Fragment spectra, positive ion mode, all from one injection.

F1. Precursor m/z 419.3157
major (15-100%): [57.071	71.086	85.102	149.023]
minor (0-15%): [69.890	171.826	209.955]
Ion C26H43O4+, likely [M+H]+ of C26H42O4; structure open. Estimated probability 0.98. Retention 0.3 min.
Assigned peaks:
  57.071 C4H9+
  71.086 C5H11+
  85.102 C6H13+
  149.023 C8H5O3+
Chance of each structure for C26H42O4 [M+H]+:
  Diisononyl phthalate, CC(C)CCCCCCOC(=O)c1ccccc1C(=O)OCCCCCCC(C)C 30%
  Bis(3,5,5-trimethylhexyl) phthalate, CC(CCOC(=O)c1ccccc1C(=O)OCCC(C)CC(C)(C)C)CC(C)(C)C 5%
  bis(2,4-dimethylheptyl) benzene-1,2-dicarboxylate, CCCC(C)CC(C)COC(=O)c1ccccc1C(=O)OCC(C)CC(C)CCC 3%
  not listed 62%

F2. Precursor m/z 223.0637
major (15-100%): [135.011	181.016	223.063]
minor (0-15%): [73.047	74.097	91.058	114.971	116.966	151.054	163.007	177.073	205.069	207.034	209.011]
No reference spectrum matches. No confident formula. Mass differences fit C3H6 to 181.016. Retention 0.3 min.

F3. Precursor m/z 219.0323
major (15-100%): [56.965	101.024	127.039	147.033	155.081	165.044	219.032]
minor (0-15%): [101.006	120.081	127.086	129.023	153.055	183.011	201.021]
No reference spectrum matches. No confident formula. Mass differences fit H2O to 201.021, 2 H2O to 183.011. Fragments with one fitting formula: 127.039 C6H7O3+, 101.024 C4H5O3+. Retention 0.3 min.

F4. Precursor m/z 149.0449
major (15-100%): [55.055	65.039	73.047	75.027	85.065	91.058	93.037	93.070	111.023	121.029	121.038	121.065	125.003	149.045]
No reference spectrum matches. No confident formula. Retention 0.3 min.

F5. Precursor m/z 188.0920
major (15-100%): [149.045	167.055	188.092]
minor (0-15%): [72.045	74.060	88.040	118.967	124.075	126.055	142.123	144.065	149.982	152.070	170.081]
Reads as siloxane background ion. Estimated probability 0.95. Retention 0.3 min.

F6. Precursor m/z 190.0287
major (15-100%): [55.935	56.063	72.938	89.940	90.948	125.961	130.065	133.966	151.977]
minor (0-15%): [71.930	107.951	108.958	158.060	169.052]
Reads as inorganic or metal-containing ion. Estimated probability 0.80. Retention 0.4 min.

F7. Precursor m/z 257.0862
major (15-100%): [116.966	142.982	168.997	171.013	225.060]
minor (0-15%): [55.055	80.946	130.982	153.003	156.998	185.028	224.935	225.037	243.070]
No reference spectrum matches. No confident formula. Mass differences fit CH4O to 225.060. Fragments with one fitting formula: 55.055 C4H7+. Retention 0.4 min.

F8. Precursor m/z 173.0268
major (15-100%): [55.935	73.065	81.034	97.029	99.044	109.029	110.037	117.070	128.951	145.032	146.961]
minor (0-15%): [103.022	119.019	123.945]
Best ion formula, uncertain: C7H9O3S+. Estimated probability 0.60. Retention 0.4 min.
Assigned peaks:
  73.065 C4H9O+ loss of C3O2S
  81.034 C5H5O+ loss of C2H4O2S
  97.029 C5H5O2+ loss of C2H4OS
  99.044 C5H7O2+ loss of C2H2OS
  103.022 C4H7OS+ loss of C3H2O2
  109.029 C6H5O2+ loss of CH4OS
  110.037 C6H6O2+•
  145.032 C6H9O2S+ loss of CO
Chance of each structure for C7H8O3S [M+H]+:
  5-(methylsulfinylmethyl)furan-2-carbaldehyde, CS(=O)Cc1ccc(C=O)o1 28%
  not listed 72%

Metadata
Organisms in the study include: Botrytis cinerea, Bacillus subtilis
Mass spectrometer: Q Exactive HF
Study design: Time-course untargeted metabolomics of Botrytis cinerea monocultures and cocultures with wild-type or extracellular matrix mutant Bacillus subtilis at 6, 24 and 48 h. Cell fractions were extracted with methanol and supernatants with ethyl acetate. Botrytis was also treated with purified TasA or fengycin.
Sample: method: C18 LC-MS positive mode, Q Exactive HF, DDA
Title: Botrytis-Bacillus - Interaction
Keywords: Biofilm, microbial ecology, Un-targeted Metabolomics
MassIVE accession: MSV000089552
